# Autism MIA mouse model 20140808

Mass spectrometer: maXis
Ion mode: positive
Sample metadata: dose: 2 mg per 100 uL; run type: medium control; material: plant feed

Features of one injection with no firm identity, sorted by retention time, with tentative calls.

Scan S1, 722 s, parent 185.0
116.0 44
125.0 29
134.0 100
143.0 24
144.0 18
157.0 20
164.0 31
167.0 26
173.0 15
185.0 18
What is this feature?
Likely inorganic or metal-containing ion. (p = 0.65)

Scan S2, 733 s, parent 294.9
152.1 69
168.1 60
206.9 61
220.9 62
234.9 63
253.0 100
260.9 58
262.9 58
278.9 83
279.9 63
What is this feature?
Likely inorganic or metal-containing ion. (p = 0.65)

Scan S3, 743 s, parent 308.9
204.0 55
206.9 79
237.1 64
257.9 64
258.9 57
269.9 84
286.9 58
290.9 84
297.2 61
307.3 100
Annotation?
Likely inorganic or metal-containing ion. (p = 0.65)

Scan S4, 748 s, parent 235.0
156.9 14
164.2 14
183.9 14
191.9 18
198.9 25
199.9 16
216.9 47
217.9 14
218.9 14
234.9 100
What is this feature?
Likely inorganic or metal-containing ion. (p = 0.65)

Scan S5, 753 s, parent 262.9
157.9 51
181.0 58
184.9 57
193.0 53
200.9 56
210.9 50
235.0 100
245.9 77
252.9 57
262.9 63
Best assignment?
Likely inorganic or metal-containing ion. (p = 0.65)

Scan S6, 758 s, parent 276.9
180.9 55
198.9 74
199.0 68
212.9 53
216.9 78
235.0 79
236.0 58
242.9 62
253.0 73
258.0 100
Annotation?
Likely inorganic or metal-containing ion. (p = 0.65)

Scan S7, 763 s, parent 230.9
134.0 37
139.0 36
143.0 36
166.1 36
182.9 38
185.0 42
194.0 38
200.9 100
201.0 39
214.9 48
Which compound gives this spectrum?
Likely inorganic or metal-containing ion. (p = 0.65)

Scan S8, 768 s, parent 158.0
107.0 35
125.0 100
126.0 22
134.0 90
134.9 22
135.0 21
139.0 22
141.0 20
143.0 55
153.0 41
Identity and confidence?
Likely inorganic or metal-containing ion. (p = 0.80)
